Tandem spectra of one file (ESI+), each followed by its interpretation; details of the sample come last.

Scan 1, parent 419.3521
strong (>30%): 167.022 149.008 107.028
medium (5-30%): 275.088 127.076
Ion formula probably C27H47O3+. This scan alone may not settle the call. Much of the strong signal is not assigned to this ion. tR 23.3 min.

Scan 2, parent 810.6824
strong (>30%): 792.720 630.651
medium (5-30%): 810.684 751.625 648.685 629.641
Ion formula probably C48H92NO8+. Much of the strong signal is not assigned to this ion. tR 23.3 min.

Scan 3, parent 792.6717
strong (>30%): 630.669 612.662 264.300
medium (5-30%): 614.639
Ion formula probably C48H90NO7+. Another ion of the same compound would help confirm this. tR 23.3 min.

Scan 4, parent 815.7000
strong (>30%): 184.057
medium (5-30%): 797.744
Composition C47H96N2O6P+; not identified further. This scan alone may not settle the call. Much of the strong signal is not assigned to this ion. tR 23.4 min.

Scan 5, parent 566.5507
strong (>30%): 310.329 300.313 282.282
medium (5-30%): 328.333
Ion formula probably C36H72NO3+. Much of the strong signal is not assigned to this ion. tR 23.5 min.

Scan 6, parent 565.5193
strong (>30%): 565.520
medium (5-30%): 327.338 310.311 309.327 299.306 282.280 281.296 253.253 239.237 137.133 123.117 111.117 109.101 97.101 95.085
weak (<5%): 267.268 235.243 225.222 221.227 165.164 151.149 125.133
Ion formula probably C36H69O4+. tR 23.6 min.
Peaks: m/z 95.085 C7H11+; m/z 97.101 C7H13+; m/z 109.101 C8H13+; m/z 111.117 C8H15+; m/z 123.117 C9H15+; m/z 125.133 C9H17+; m/z 137.133 C10H17+; m/z 151.149 C11H19+; m/z 165.164 C12H21+; m/z 221.227 C16H29+; m/z 225.222 C15H29O+; m/z 235.243 C17H31+; m/z 239.237 C16H31O+; m/z 253.253 C17H33O+; m/z 267.268 C18H35O+; m/z 565.520 C36H69O4+ (precursor)

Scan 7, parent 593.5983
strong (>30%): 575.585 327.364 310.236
[M+H]+ of C38H76N2O2; a weak lead is CCCCCCCCCCCCCCCCCC(=O)NCCNC(=O)CCCCCCCCCCCCCCCCC or something close to it. This scan alone may not settle the call. Confidence 0.53. tR 23.8 min.
Chance of each structure for C38H76N2O2 [M+H]+: CCCCCCCCCCCCCCCCCC(=O)NCCNC(=O)CCCCCCCCCCCCCCCCC 53%; CC(C)CCCCCCCCCCCCCCC(=O)NCCNC(=O)CCCCCCCCCCCCCCC(C)C 3%; something else 44%
Peaks: m/z 327.364 C22H47O+

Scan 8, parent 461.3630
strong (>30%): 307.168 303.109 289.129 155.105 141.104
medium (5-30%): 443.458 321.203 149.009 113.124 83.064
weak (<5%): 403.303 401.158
Composition C29H49O4+; not identified further. This scan alone may not settle the call. Much of the strong signal is not assigned to this ion. tR 23.9 min.

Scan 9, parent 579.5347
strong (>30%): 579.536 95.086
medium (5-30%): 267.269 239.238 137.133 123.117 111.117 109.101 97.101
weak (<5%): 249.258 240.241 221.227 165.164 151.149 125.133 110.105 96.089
Ion formula probably C37H71O4+. tR 24.0 min.
Peaks: m/z 95.086 C7H11+; m/z 97.101 C7H13+; m/z 109.101 C8H13+; m/z 111.117 C8H15+; m/z 123.117 C9H15+; m/z 125.133 C9H17+; m/z 137.133 C10H17+; m/z 151.149 C11H19+; m/z 165.164 C12H21+; m/z 221.227 C16H29+; m/z 239.238 C16H31O+; m/z 249.258 C18H33+; m/z 267.269 C18H35O+; m/z 579.536 C37H71O4+ (precursor)

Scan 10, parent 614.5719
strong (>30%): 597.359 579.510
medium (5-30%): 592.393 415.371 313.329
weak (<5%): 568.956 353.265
Ion formula probably C37H76NO5+. This scan alone may not settle the call. tR 24.1 min.

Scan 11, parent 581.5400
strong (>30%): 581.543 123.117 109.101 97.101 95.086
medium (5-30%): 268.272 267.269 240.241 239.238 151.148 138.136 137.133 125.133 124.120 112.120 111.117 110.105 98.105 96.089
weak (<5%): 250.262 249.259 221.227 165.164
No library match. Formula: undetermined. Low-mass fragments fit 165.164 C12H21+, 151.148 C11H19+, 137.133 C10H17+, 125.133 C9H17+, 123.117 C9H15+, 111.117 C8H15+, 109.101 C8H13+, 97.101 C7H13+, 95.086 C7H11+. tR 24.1 min.

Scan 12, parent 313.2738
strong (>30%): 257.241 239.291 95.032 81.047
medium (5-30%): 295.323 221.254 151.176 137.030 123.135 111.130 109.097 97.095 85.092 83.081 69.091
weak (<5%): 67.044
Ion formula probably C19H37O3+. This scan alone may not settle the call. Much of the strong signal is not assigned to this ion. tR 24.1 min.

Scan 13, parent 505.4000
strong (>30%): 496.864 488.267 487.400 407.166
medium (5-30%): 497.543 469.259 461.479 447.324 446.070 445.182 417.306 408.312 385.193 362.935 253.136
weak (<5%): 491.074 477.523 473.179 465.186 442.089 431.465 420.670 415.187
Ion formula probably C30H53N2O4+. This scan alone may not settle the call. Much of the strong signal is not assigned to this ion. tR 24.1 min.

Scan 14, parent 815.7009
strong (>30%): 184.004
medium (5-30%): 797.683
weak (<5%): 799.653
Composition C47H96N2O6P+; not identified further. tR 24.3 min.

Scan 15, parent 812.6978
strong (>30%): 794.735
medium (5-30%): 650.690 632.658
Ion formula probably C48H94NO8+. Much of the strong signal is not assigned to this ion. tR 24.4 min.

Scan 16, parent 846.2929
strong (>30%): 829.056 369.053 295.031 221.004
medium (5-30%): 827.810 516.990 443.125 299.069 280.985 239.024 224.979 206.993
Likely siloxane background ion. This scan alone may not settle the call. Confidence 0.93. tR 24.5 min.

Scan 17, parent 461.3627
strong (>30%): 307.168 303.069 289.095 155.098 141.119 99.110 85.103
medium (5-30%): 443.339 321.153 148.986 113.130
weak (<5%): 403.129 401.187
Composition C29H49O4+; not identified further. This scan alone may not settle the call. Much of the strong signal is not assigned to this ion. tR 24.5 min.

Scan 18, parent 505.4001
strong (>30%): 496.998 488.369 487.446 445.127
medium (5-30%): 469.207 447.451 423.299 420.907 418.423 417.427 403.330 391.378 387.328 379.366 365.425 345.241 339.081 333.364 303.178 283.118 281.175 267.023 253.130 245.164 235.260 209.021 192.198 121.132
Ion formula probably C30H53N2O4+. This scan alone may not settle the call. tR 24.6 min.

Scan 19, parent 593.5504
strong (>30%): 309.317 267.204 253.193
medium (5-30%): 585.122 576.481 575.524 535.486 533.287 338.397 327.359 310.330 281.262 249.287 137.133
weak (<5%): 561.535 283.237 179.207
Ion formula probably C38H73O4+. tR 24.6 min.

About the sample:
Organism or sample type: Homo sapiens
MS platform: LTQ Velos ETD
Study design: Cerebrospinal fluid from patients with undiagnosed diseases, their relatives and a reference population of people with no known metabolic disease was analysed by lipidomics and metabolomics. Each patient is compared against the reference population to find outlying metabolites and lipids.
Sample: clinical group: reference population, no known metabolic disease; material: cerebrospinal fluid; method: LC-MS/MS lipidomics, positive mode
Data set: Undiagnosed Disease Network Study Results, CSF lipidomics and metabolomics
